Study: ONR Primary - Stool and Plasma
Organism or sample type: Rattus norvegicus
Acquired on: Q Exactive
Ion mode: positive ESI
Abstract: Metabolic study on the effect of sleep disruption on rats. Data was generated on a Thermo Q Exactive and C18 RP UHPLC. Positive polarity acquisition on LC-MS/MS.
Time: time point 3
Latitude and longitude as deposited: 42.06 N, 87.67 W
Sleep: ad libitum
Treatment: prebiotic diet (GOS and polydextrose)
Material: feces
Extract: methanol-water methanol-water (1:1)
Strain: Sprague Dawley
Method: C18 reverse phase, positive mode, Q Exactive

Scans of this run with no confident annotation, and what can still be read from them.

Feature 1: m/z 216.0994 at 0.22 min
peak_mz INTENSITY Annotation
216.0994 12 C11H15NNaO2+ (precursor)
209.0503 6
192.9824 8
157.0259 100 C8H6NaO2+ loss of C3H9N
84.9603 15
What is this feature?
Ion formula probably C11H15NNaO2+. Confidence 0.60.

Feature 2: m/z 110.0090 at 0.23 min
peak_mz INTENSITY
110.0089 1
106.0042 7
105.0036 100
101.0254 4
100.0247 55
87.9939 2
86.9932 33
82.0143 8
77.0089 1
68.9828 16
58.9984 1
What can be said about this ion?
Likely magnesium adduct ion: MgC3H4NO2+. Confidence 0.96.

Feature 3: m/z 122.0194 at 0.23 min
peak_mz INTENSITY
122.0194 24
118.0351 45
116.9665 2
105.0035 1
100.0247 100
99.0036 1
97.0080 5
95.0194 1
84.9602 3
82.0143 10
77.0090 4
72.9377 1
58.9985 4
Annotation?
Likely magnesium adduct ion: MgC3H7O2Na+. Confidence 0.77.

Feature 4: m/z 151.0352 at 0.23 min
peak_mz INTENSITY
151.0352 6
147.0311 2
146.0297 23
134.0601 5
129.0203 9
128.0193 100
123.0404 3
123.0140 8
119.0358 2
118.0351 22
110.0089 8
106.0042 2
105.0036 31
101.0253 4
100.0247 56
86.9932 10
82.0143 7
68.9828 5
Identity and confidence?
Likely magnesium adduct ion: MgC5H7N2O2+. Confidence 0.79.

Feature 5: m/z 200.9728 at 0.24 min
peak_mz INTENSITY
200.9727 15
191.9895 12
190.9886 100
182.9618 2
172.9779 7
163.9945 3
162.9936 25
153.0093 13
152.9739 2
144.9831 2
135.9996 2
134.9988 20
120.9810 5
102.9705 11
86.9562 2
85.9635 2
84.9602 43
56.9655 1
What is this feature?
Likely calcium adduct ion: CaC8H3NO3+. Confidence 0.93.

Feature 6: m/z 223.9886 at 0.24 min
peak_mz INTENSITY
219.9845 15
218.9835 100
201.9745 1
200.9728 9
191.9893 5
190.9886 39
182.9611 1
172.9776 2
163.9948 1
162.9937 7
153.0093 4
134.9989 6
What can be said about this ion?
Reads as metal adduct ion. Confidence 0.58.

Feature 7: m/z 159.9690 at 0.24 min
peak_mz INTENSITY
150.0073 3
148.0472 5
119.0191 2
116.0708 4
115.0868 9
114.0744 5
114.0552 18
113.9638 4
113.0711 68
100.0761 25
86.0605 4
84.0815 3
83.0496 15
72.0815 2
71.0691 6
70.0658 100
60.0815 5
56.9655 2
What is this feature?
Likely iron adduct ion: FeC3H6NO3+. This scan alone may not settle the call. Confidence 0.95.

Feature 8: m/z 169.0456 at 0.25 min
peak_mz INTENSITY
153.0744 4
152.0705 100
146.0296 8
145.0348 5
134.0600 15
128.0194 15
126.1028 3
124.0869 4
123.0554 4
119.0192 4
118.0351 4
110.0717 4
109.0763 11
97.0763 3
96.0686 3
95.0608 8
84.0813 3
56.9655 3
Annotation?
Likely magnesium adduct ion: MgC5H9N2O3+. This scan alone may not settle the call. Confidence 0.91.

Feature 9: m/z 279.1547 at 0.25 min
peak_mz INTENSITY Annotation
279.1546 100 C11H23N2O6+ (precursor)
274.0262 9
262.1292 6 C11H20NO6+ loss of NH3
261.1439 15 C11H21N2O5+ loss of H2O
243.1334 28 C11H19N2O4+ loss of 2 H2O
225.1222 16
221.0184 74
183.1119 9
159.1125 12 C7H15N2O2+
149.0233 7 C8H5O3+
130.0861 21 C6H12NO2+
128.0708 26 C6H10NO2+
104.1076 46 C5H14NO+
86.0969 8 C5H12N+
85.0844 7
84.0813 53 C5H10N+
81.0341 7 C5H5O+
72.0813 6 C4H10N+
Identity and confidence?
C11H23N2O6+; most likely C11H22N2O6 as [M+H]+. No structure assigned. This scan alone may not settle the call. Confidence 0.93.
Candidates for C11H22N2O6 [M+H]+, with the chance of each: NC(CCCCNCC(=O)C(O)C(O)CO)C(=O)O 36%; NC(CCCCNCC1(O)OCC(O)C1O)C(=O)O 21%; other 43%

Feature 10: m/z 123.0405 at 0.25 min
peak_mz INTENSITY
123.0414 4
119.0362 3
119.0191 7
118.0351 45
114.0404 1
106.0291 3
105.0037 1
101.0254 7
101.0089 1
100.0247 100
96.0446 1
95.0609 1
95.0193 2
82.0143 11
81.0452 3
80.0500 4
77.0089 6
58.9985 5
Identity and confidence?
Likely magnesium adduct ion: MgC4H7N2O+. Confidence 0.89.

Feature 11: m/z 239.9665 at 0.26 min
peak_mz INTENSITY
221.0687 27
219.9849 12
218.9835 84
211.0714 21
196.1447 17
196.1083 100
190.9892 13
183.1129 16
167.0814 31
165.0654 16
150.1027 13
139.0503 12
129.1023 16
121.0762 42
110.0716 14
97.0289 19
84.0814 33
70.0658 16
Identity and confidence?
Reads as inorganic or metal-containing ion. This scan alone may not settle the call. Confidence 0.78.

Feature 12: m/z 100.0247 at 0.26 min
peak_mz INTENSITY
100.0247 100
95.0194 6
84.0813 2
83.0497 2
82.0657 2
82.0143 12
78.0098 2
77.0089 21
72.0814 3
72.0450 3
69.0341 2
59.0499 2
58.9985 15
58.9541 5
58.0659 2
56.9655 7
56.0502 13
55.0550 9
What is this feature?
Likely magnesium adduct ion: MgC2H6NO2+. Confidence 0.58.

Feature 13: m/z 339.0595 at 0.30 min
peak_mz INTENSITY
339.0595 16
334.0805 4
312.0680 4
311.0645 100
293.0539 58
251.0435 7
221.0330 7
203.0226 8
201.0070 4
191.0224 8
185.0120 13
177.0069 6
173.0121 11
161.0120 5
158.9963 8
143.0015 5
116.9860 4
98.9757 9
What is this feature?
Reads as metal adduct ion. Confidence 0.72.

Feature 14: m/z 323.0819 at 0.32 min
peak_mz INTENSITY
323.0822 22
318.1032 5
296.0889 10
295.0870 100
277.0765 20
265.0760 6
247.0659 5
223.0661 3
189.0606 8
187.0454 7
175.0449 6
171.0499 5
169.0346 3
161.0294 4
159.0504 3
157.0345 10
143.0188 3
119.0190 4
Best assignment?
Precursor loses CO to 295.0870, CH2O2 to 277.0765.

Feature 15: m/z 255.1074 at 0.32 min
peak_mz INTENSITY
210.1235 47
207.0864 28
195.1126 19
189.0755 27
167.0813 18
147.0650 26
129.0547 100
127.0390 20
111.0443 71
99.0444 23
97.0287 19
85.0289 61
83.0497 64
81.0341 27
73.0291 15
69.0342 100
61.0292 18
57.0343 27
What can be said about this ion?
Small ions: 167.0813 C8H11N2O2+, 147.0650 C6H11O4+, 85.0289 C4H5O2+, 83.0497 C5H7O+.

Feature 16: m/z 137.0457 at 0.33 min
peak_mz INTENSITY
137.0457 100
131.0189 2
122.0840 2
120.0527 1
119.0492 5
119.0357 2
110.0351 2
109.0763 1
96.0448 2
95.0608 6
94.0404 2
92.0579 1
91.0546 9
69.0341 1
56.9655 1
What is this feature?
The ion is C5H5N4O+.

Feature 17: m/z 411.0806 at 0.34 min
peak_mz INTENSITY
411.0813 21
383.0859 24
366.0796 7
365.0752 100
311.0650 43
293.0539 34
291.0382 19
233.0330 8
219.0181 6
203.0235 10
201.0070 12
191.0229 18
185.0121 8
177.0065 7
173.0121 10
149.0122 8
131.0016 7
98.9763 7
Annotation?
Precursor loses CO to 383.0859, CH2O2 to 365.0752.

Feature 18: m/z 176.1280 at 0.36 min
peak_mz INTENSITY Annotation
176.1278 100 C8H18NO3+ (precursor)
159.0762 6
158.1175 20 C8H16NO2+ loss of H2O
141.1104 3
140.1069 61 C8H14NO+ loss of 2 H2O
116.0708 4 C5H10NO2+ loss of C3H8O
113.0712 5
112.1123 22 C7H14N+ loss of CH2O2 + H2O
101.0600 43 C5H9O2+ loss of C3H9NO
83.0496 10 C5H7O+ loss of C3H11NO2
82.0656 4 C5H8N+ loss of C3H10O3
76.0763 17 C3H10NO+
72.0814 5 C4H10N+
70.0657 12 C4H8N+
60.0563 5
59.0499 3 C3H7O+
58.0659 17 C3H8N+
55.0550 13 C4H7+
Which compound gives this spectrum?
Tentatively 5-(2-hydroxypropylamino)pentanoic acid, CC(O)CNCCCCC(=O)O (C8H17NO3, [M+H]+). Confidence 0.65.
Candidates for C8H17NO3 [M+H]+, with the chance of each: 5-(2-hydroxypropylamino)pentanoic acid, CC(O)CNCCCCC(=O)O 65%; other 35%

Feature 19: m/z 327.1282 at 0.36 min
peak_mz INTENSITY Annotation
199.0604 12 C9H11O5+
165.0755 14 C6H13O5+
147.0648 22 C6H11O4+
145.0496 11 C6H9O4+
129.0546 47 C6H9O3+
127.0390 100 C6H7O3+
117.0548 9 C5H9O3+
115.0391 9 C5H7O3+
111.0443 37 C6H7O2+
110.0716 11
109.0286 23 C6H5O2+
99.0443 26 C5H7O2+
97.0286 19 C5H5O2+
95.0493 11 C6H7O+
85.0289 40 C4H5O2+
83.0497 23 C5H7O+
81.0340 29 C5H5O+
69.0341 40 C4H5O+
What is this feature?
The ion is C12H23O10+. Confidence 1.00.
Candidates for C12H24O11 [M+H-H2O]+, with the chance of each: maltitol, OCC(O)C(O)C(OC1OC(CO)C(O)C(O)C1O)C(O)CO 28%; alpha-Galf-(1->2)-Gal-OH, OCC(O)C(O)C(O)C(CO)OC1OC(C(O)CO)C(O)C1O 3%; other 69%

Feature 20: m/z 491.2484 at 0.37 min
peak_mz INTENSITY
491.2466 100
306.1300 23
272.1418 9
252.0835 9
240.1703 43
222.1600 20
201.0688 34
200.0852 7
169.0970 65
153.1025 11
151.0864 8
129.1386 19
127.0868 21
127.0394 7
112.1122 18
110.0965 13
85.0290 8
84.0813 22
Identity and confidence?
Small ions: 169.0970 C8H13N2O2+, 153.1025 C8H13N2O+, 151.0864 C8H11N2O+, 129.1386 C7H17N2+, 127.0868 C6H11N2O+, 127.0394 C6H7O3+, 112.1122 C7H14N+, 110.0965 C7H12N+, 85.0290 C4H5O2+, 84.0813 C5H10N+. Commonly read as 84.0813 (lysine or pipecolate immonium), though other structures fit.

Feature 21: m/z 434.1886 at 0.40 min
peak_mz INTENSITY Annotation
434.1887 100 C17H32N5O4S2+ (precursor)
416.1777 8 C17H30N5O3S2+ loss of H2O
392.1773 5
374.1674 4 C15H28N5O2S2+ loss of C2H4O2
323.1566 12 C12H27N4O2S2+
306.1299 6 C12H24N3O2S2+
272.1428 4 C12H22N3O2S+
257.1969 5 C12H25N4O2+
240.1702 5 C12H22N3O2+
201.0692 22
183.1126 4 C9H15N2O2+
169.0970 40 C8H13N2O2+
159.0587 4 C6H11N2OS+
127.0867 16 C6H11N2O+
112.1124 5 C7H14N+
112.0395 3 C5H6NO2+
72.0814 16 C4H10N+
70.0658 6 C4H8N+
Annotation?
C17H32N5O4S2+; most likely C17H31N5O4S2 as [M+H]+. No structure assigned. Confidence 0.87.

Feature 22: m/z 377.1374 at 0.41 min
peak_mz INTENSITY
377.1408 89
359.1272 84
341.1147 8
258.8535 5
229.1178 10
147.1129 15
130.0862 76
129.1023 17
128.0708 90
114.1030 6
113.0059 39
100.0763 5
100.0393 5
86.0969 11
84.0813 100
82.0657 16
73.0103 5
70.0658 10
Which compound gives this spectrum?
Formula candidates: C15H25N2O7S+ (82% of fragment height). Top candidate: [M+H]+ of C15H24N2O7S. If C15H25N2O7S+: assigned ions: 359.1272 C15H23N2O6S+, 229.1178 C10H17N2O4+, 147.1129 C6H15N2O2+, 130.0862 C6H12NO2+, 129.1023 C6H13N2O+, 128.0708 C6H10NO2+, 113.0059 C5H5OS+, 100.0763 C5H10NO+, 100.0393 C4H6NO2+, 86.0969 C5H12N+, 84.0813 C5H10N+, 82.0657 C5H8N+, 73.0103 C3H5S+, 70.0658 C4H8N+. Precursor loses H2O to 359.1272.

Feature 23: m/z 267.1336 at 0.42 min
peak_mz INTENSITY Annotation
267.1338 100 C13H19N2O4+ (precursor)
224.1482 5
223.1439 83 C12H19N2O2+ loss of CO2
208.0602 54 C10H10NO4+ loss of C3H9N
167.0813 38 C8H11N2O2+
164.0703 15 C9H10NO2+
163.0866 4 C9H11N2O+
150.0550 5 C8H8NO2+
149.0710 7 C8H9N2O+
139.0866 7 C7H11N2O+
136.0618 5
123.0918 40 C7H11N2+
121.0760 11 C7H9N2+
101.0601 65 C5H9O2+
87.0447 6 C4H7O2+
83.0497 16 C5H7O+
59.0499 6 C3H7O+
55.0550 32 C4H7+
Annotation?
Ion formula probably C13H19N2O4+. This scan alone may not settle the call. Confidence 0.81.

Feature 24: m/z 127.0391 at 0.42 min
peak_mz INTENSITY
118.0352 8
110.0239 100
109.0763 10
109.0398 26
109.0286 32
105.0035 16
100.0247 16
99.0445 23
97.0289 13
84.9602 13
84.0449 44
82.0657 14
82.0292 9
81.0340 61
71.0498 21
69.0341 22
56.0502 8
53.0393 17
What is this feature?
The ion is C6H7O3+.

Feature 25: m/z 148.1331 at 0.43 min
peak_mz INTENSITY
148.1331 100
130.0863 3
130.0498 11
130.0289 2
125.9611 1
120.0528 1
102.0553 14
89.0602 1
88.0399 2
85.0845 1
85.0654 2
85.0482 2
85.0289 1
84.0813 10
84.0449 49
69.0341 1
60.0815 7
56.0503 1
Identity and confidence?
Ion formula probably C7H18NO2+.
